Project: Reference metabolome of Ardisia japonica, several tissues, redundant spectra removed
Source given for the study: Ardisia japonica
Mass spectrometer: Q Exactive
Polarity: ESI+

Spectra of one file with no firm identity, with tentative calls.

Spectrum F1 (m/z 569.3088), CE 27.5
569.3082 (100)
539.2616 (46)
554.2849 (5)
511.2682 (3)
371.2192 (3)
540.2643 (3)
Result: Best ion formula, uncertain: C31H46NaO8+.
Peak formulas, by exact mass: 371.2192 C21H32NaO4+; 539.2616 C29H40NaO8+; 554.2849 C30H43NaO8+•; 569.3082 C31H46NaO8+ precursor

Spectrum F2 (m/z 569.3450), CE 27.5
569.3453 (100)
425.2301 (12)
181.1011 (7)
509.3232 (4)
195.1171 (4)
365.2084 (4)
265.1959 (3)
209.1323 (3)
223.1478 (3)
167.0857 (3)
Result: Best ion formula, uncertain: C32H50NaO7+.
Peak formulas, by exact mass: 167.0857 C13H11+; 181.1011 C14H13+; 195.1171 C15H15+; 209.1323 C16H17+; 223.1478 C17H19+; 265.1959 C20H25+; 365.2084 C22H30NaO3+; 425.2301 C24H34NaO5+; 509.3232 C30H46NaO5+; 569.3453 C32H50NaO7+ precursor

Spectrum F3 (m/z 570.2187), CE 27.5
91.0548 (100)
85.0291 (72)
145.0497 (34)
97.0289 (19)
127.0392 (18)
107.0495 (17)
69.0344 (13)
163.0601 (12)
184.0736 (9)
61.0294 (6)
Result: Tentatively O=C(OCc1ccccc1)c1ccccc1OC1OC(COC2OC(CO)C(O)C(O)C2O)C(O)C(O)C1O or a related isomer (C26H32O13, [M+NH4]+).
Peak formulas, by exact mass: 61.0294 C2H5O2+; 69.0344 C4H5O+; 85.0291 C4H5O2+; 91.0548 C7H7+; 97.0289 C5H5O2+; 107.0495 C7H7O+; 127.0392 C6H7O3+; 145.0497 C6H9O4+; 163.0601 C6H11O5+
Candidates for C26H32O13 [M+NH4]+, with the chance of each: O=C(OCc1ccccc1)c1ccccc1OC1OC(COC2OC(CO)C(O)C(O)C2O)C(O)C(O)C1O, p=0.18; not listed, p=0.82

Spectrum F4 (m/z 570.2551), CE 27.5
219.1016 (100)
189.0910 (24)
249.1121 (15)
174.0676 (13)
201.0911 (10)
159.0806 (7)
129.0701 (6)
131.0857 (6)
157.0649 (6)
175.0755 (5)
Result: Tentatively 5'-Methoxyisolariciresinol 3alpha-O-beta-glucopyranoside, COc1cc2c(cc1O)C(c1cc(OC)c(O)c(OC)c1)C(COC1OC(CO)C(O)C(O)C1O)C(CO)C2 or a related isomer (C27H36O12, [M+NH4]+).
Peak formulas, by exact mass: 129.0701 C10H9+; 131.0857 C10H11+; 157.0649 C11H9O+; 159.0806 C11H11O+; 174.0676 C11H10O2+•; 175.0755 C11H11O2+; 189.0910 C12H13O2+; 201.0911 C13H13O2+; 219.1016 C13H15O3+; 249.1121 C14H17O4+

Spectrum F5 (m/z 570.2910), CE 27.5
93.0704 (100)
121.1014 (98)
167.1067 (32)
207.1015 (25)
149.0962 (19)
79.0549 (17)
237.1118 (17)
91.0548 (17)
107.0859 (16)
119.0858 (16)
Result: Best ion formula, uncertain: C28H44NO11+.
Peak formulas, by exact mass: 79.0549 C6H7+; 91.0548 C7H7+; 93.0704 C7H9+; 107.0859 C8H11+; 119.0858 C9H11+; 121.1014 C9H13+; 149.0962 C10H13O+; 167.1067 C10H15O2+; 207.1015 C12H15O3+; 237.1118 C13H17O4+

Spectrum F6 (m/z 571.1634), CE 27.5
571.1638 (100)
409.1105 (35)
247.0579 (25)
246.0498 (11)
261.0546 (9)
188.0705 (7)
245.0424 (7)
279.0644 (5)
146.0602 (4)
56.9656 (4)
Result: C23H32NaO15+; most likely C23H32O15 as [M+Na]+. No structure assigned.
Peak formulas, by exact mass: 245.0424 C11H10NaO5+; 246.0498 C11H11NaO5+•; 247.0579 C11H12NaO5+; 261.0546 C17H9O3+; 279.0644 C17H11O4+; 409.1105 C17H22NaO10+; 571.1638 C23H32NaO15+ precursor

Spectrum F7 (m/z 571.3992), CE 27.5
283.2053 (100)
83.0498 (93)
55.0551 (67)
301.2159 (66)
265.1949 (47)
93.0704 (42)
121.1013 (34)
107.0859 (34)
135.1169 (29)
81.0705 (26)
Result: C35H55O6+; most likely C35H54O6 as [M+H]+. No structure assigned.
Peak formulas, by exact mass: 55.0551 C4H7+; 81.0705 C6H9+; 83.0498 C5H7O+; 93.0704 C7H9+; 107.0859 C8H11+; 121.1013 C9H13+; 135.1169 C10H15+; 265.1949 C20H25+; 283.2053 C20H27O+; 301.2159 C20H29O2+
Candidates, with the chance of each: skimmiarepin C, CC(C)=CC(=O)OC1CCC2(C)C(CC(O)C3(C)C2CCC24CC23CCC4C2CC(C3OC3(C)C)OC2O)C1(C)C as [M+H]+, p=0.14; O-Tigloylgymnemagenin, CC=C(C)C(=O)OC1C(O)C2(CO)C(O)CC3(C)C(=CCC4C5(C)CCC(O)C(C)(CO)C5CCC43C)C2CC1(C)C as [M+H-H2O]+, p=0.07; not listed, p=0.79

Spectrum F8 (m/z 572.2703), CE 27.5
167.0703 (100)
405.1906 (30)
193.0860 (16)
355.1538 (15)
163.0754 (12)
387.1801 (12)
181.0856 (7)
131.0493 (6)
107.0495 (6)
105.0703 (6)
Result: Tentatively Ssioriside, COc1cc(CC(CO)C(COC2OCC(O)C(O)C2O)Cc2cc(OC)c(O)c(OC)c2)cc(OC)c1O or a related isomer (C27H38O12, [M+NH4]+). Class: Lignan glycosides.
Peak formulas, by exact mass: 105.0703 C8H9+; 107.0495 C7H7O+; 131.0493 C9H7O+; 163.0754 C10H11O2+; 167.0703 C9H11O3+; 181.0856 C10H13O3+; 193.0860 C11H13O3+; 405.1906 C22H29O7+
Candidates for C27H38O12 [M+NH4]+, with the chance of each: Ssioriside, COc1cc(CC(CO)C(COC2OCC(O)C(O)C2O)Cc2cc(OC)c(O)c(OC)c2)cc(OC)c1O, p=0.69; not listed, p=0.31

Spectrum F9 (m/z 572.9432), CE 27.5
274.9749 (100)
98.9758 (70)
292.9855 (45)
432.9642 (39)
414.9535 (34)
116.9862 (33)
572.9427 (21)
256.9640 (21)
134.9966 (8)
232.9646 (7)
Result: Likely inorganic or metal-containing ion.

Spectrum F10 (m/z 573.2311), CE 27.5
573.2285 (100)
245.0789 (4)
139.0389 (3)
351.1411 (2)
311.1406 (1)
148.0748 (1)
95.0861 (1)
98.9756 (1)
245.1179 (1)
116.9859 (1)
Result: Best ion formula, uncertain: C28H38NaO11+.
Peak formulas, by exact mass: 95.0861 C7H11+; 139.0389 C7H7O3+; 245.0789 C12H14NaO4+; 245.1179 C15H17O3+; 351.1411 C16H24NaO7+; 573.2285 C28H38NaO11+ precursor

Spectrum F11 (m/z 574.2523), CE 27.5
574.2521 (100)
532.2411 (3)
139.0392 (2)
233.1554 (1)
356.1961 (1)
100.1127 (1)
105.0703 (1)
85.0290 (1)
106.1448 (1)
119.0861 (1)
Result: Mass differences fit C2H2O to 532.2411. Low-mass fragments fit 139.0392 C7H7O3+, 119.0861 C9H11+, 105.0703 C8H9+, 100.1127 C6H14N+, 85.0290 C4H5O2+. No formula scored well. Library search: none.

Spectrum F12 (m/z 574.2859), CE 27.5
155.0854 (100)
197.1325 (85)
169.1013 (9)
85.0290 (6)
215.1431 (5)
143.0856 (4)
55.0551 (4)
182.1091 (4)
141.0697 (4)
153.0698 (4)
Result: Best ion formula, uncertain: C27H44NO12+.
Peak formulas, by exact mass: 55.0551 C4H7+; 85.0290 C4H5O2+; 141.0697 C11H9+; 143.0856 C11H11+; 153.0698 C12H9+; 155.0854 C12H11+; 169.1013 C13H13+; 197.1325 C15H17+; 215.1431 C15H19O+

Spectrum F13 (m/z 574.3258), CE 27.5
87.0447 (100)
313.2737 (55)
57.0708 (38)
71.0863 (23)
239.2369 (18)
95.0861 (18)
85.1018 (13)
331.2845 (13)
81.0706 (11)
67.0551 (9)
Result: Best ion formula, uncertain: C25H52NO11S+. The call may need more than this one scan.
Peak formulas, by exact mass: 57.0708 C4H9+; 67.0551 C5H7+; 71.0863 C5H11+; 81.0706 C6H9+; 85.1018 C6H13+; 87.0447 C4H7O2+; 95.0861 C7H11+; 239.2369 C16H31O+; 313.2737 C19H37O3+; 331.2845 C19H39O4+

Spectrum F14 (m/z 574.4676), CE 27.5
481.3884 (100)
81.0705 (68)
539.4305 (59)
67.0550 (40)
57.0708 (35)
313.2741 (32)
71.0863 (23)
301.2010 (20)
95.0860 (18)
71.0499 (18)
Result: Best ion formula, uncertain: C32H64NO7+.
Peak formulas, by exact mass: 57.0708 C4H9+; 67.0550 C5H7+; 71.0499 C4H7O+; 71.0863 C5H11+; 81.0705 C6H9+; 95.0860 C7H11+; 301.2010 C16H29O5+; 313.2741 C19H37O3+; 481.3884 C29H53O5+; 539.4305 C32H59O6+

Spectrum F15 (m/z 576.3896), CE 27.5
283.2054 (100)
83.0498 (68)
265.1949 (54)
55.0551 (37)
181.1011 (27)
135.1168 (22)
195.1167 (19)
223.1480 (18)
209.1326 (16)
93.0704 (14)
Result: Best ion formula, uncertain: C33H54NO7+.
Peak formulas, by exact mass: 55.0551 C4H7+; 83.0498 C5H7O+; 93.0704 C7H9+; 135.1168 C10H15+; 181.1011 C14H13+; 195.1167 C15H15+; 209.1326 C16H17+; 223.1480 C17H19+; 265.1949 C20H25+; 283.2054 C20H27O+

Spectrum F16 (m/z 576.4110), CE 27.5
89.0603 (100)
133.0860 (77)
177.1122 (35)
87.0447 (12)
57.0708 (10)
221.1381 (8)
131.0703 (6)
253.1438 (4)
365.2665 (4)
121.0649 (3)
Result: Tentatively Anapoe-X-114, CC(C)(C)CC(C)(C)c1ccc(OCCOCCOCCOCCOCCOCCOCCOCCO)cc1 (C30H54O9, [M+NH4]+).
Peak formulas, by exact mass: 57.0708 C4H9+; 87.0447 C4H7O2+; 89.0603 C4H9O2+; 131.0703 C6H11O3+; 133.0860 C6H13O3+; 177.1122 C8H17O4+; 221.1381 C10H21O5+; 253.1438 C14H21O4+
Candidates for C30H54O9 [M+NH4]+, with the chance of each: Anapoe-X-114, CC(C)(C)CC(C)(C)c1ccc(OCCOCCOCCOCCOCCOCCOCCOCCO)cc1, p=0.50; CCCCCCCCc1ccc(OCCOCCOCCOCCOCCOCCOCCOCCO)cc1, p=0.11; not listed, p=0.39

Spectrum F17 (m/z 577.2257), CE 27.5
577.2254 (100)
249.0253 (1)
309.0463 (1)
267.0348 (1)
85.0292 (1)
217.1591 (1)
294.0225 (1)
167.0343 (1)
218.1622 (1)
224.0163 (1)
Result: Best ion formula, uncertain: C27H38NaO12+.
Peak formulas, by exact mass: 85.0292 C4H5O2+; 167.0343 C8H7O4+; 217.1591 C15H21O+; 267.0348 C8H11O10+; 294.0225 C9H10O11+•; 309.0463 C10H13O11+; 577.2254 C27H38NaO12+ precursor

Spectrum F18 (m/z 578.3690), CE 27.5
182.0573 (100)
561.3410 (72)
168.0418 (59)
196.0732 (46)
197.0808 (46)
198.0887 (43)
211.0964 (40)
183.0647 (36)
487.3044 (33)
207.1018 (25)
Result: Best ion formula, uncertain: C32H52NO8+.
Peak formulas, by exact mass: 168.0418 C8H8O4+•; 182.0573 C9H10O4+•; 183.0647 C9H11O4+; 196.0732 C10H12O4+•; 197.0808 C10H13O4+; 198.0887 C10H14O4+•; 207.1018 C12H15O3+; 211.0964 C11H15O4+; 487.3044 C29H43O6+; 561.3410 C32H49O8+

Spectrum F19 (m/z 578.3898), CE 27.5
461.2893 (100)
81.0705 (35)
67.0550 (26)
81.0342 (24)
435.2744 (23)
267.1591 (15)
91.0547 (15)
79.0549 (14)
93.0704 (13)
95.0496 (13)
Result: Low-mass fragments fit 95.0496 C6H7O+, 93.0704 C7H9+, 91.0547 C7H7+. No formula scored well. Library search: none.

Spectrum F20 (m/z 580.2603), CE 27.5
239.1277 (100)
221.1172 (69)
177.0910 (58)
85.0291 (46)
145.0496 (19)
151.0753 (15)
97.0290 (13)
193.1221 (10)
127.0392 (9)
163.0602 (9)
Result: C25H42NO14+; most likely C25H38O14 as [M+NH4]+. No structure assigned.
Peak formulas, by exact mass: 85.0291 C4H5O2+; 97.0290 C5H5O2+; 127.0392 C6H7O3+; 145.0496 C6H9O4+; 151.0753 C9H11O2+; 163.0602 C6H11O5+; 177.0910 C11H13O2+; 193.1221 C12H17O2+; 221.1172 C13H17O3+; 239.1277 C13H19O4+

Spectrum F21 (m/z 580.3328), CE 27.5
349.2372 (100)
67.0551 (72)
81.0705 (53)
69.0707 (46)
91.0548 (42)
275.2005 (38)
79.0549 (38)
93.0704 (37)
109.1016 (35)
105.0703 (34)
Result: Low-mass fragments fit 109.1016 C8H13+, 105.0703 C8H9+, 93.0704 C7H9+, 91.0548 C7H7+. No formula scored well. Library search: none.

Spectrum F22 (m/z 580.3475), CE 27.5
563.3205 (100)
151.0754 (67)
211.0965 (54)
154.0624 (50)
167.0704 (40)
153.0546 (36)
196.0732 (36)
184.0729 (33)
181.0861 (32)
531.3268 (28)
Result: Mass differences fit NH3 to 563.3205. Candidate ion formulas, none certain: C31H50NO9+ (95% of fragment height). Top candidate: [M+NH4]+ of C31H46O9. If C31H50NO9+: fragments: 563.3205 C31H47O9+, 211.0965 C11H15O4+, 181.0861 C10H13O3+, 167.0704 C9H11O3+, 153.0546 C8H9O3+, 151.0754 C9H11O2+. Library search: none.

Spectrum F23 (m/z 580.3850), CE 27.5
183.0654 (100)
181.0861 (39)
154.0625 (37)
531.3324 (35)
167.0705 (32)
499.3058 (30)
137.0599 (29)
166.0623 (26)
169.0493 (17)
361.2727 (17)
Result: Candidate ion formulas, none certain: C32H54NO8+ (96% of fragment height). Top candidate: [M+NH4]+ of C32H50O8. If C32H54NO8+: fragments: 531.3324 C31H47O7+, 499.3058 C30H43O6+, 361.2727 C23H37O3+, 183.0654 C9H11O4+, 181.0861 C10H13O3+, 169.0493 C8H9O4+, 167.0705 C9H11O3+, 137.0599 C8H9O2+. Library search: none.

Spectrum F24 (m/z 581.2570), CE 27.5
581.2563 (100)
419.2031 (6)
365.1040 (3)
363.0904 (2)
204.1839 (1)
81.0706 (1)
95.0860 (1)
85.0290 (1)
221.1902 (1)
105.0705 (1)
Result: Best ion formula, uncertain: C27H42NaO12+.
Peak formulas, by exact mass: 81.0706 C6H9+; 85.0290 C4H5O2+; 95.0860 C7H11+; 105.0705 C8H9+; 221.1902 C15H25O+; 363.0904 C12H20NaO11+; 419.2031 C21H32NaO7+; 581.2563 C27H42NaO12+ precursor

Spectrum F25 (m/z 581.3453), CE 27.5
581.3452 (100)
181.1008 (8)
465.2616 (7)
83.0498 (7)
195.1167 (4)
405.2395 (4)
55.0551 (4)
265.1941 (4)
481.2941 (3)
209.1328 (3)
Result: Best ion formula, uncertain: C33H50NaO7+.
Peak formulas, by exact mass: 55.0551 C4H7+; 83.0498 C5H7O+; 181.1008 C14H13+; 195.1167 C15H15+; 209.1328 C16H17+; 405.2395 C25H34NaO3+; 465.2616 C27H38NaO5+; 581.3452 C33H50NaO7+ precursor
Candidates for C33H50O7 [M+Na]+, with the chance of each: Colossolactone VII, COC(=O)CCC1(COC(C)=O)C2=C(CCC1C(C)(C)O)C1(C)CCC(C(C)C3CC=C(C)C(=O)O3)C1(C)CC2, p=0.16; not listed, p=0.84

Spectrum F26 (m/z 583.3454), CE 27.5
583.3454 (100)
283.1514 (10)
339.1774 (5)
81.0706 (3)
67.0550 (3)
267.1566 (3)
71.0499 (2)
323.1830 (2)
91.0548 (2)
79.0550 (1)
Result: Low-mass fragments fit 91.0548 C7H7+. No formula scored well. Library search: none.

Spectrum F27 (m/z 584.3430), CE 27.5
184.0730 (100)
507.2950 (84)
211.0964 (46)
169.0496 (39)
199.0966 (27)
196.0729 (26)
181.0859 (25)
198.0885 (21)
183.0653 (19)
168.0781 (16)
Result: Candidate ion formulas, none certain: C30H50NO10+ (100% of fragment height). If C30H50NO10+: peaks explained: 507.2950 C28H43O8+, 211.0964 C11H15O4+, 199.0966 C10H15O4+, 183.0653 C9H11O4+, 181.0859 C10H13O3+, 169.0496 C8H9O4+. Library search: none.

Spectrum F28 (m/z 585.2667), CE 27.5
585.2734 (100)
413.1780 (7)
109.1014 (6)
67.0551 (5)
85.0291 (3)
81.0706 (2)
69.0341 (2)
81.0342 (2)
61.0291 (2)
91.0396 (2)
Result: Low-mass fragments fit 109.1014 C8H13+, 91.0396 C3H7O3+. No formula scored well. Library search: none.

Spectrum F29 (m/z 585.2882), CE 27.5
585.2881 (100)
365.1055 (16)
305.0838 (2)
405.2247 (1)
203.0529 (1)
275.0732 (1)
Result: C27H46NaO12+; most likely C27H46O12 as [M+Na]+. No structure assigned.
Peak formulas, by exact mass: 305.0838 C10H18NaO9+; 365.1055 C12H22NaO11+; 405.2247 C21H34NaO6+; 585.2881 C27H46NaO12+ precursor

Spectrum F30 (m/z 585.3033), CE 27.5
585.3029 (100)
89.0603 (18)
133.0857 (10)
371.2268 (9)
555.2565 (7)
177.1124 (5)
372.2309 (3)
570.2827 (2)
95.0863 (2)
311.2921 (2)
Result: Best ion formula, uncertain: C31H46NaO9+.
Peak formulas, by exact mass: 95.0863 C7H11+; 371.2268 C16H35O9+; 555.2565 C29H40NaO9+; 585.3029 C31H46NaO9+ precursor
